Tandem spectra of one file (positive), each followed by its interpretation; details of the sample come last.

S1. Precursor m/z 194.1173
194.117:100[precursor] 135.044:36[C8H7O2+ loss of C3H9N] 89.060:22 58.065:14[C3H8N+] 175.148:10 136.087:8 152.081:8 153.055:6 149.059:6[C9H9O2+ loss of C2H7N] 133.086:6 153.113:6 153.076:5 151.097:5 111.092:5 95.085:5[C7H11+ loss of C4H5NO2] 133.101:4[C10H13+ loss of CH3NO2] 110.071:4 135.116:4[C10H15+ loss of CHNO2]
Assignment: Ion C11H16NO2+, likely [M+H]+ of C11H15NO2; structure open. tR 9.5 min.

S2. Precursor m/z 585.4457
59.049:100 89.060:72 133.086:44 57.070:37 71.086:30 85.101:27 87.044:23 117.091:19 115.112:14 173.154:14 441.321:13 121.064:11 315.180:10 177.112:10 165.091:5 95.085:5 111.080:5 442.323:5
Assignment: Low-mass fragments fit 173.154 C10H21O2+, 133.086 C6H13O3+, 121.064 C8H9O+, 117.091 C6H13O2+, 115.112 C7H15O+, 95.085 C7H11+, 89.060 C4H9O2+, 87.044 C4H7O2+, 85.101 C6H13+, 71.086 C5H11+, 59.049 C3H7O+, 57.070 C4H9+. Often a marker: 133.086 (polyethylene glycol unit), 89.060 (polyethylene glycol unit); isomers are possible. Tentative formulas, best first: C32H61N2O7+, score 0.21. tR 9.5 min.

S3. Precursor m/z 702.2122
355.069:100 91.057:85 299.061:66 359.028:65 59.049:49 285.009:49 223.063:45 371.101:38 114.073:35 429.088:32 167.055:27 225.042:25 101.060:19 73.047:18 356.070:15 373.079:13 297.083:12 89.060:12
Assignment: Likely siloxane background ion. tR 9.6 min.

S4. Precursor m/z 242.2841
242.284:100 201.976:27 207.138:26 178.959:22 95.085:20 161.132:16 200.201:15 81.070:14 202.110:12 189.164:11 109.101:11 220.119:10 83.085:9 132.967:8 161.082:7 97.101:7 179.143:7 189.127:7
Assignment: Best ion formula, uncertain: C16H36N+. tR 9.6 min.

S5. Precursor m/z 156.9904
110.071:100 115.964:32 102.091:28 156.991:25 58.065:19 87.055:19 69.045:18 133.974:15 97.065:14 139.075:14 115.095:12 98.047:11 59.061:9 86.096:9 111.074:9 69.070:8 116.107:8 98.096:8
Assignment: No annotation. tR 9.6 min.

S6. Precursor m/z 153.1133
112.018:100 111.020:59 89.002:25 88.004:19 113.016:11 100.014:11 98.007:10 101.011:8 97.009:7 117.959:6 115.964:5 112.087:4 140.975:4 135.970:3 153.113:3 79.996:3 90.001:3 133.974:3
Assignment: Best ion formula, uncertain: C7H13N4+. Much of the strong signal is not assigned to this ion. tR 9.6 min.

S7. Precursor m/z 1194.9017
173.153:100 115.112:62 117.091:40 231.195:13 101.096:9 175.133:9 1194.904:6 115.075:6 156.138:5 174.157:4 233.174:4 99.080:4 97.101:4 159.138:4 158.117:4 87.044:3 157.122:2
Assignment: Low-mass fragments fit 173.153 C10H21O2+, 117.091 C6H13O2+, 115.112 C7H15O+, 115.075 C6H11O2+, 101.096 C6H13O+. tR 9.7 min.

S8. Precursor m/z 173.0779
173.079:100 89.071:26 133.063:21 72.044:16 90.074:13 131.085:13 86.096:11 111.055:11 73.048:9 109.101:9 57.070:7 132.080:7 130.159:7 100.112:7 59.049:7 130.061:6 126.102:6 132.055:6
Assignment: Low-mass fragments fit 111.055 C5H7N2O+, 59.049 C3H7O+, 57.070 C4H9+. tR 9.8 min.

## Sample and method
Source given for the study: built environment
Acquired on: Q Exactive
Surface location: floor_addIfOfficeOrLab
Method: C18 positive ESI Q Exactive Plus
Extract: 50% ethanol
Setting: teaching building
Material: metal surface swab
Dataset: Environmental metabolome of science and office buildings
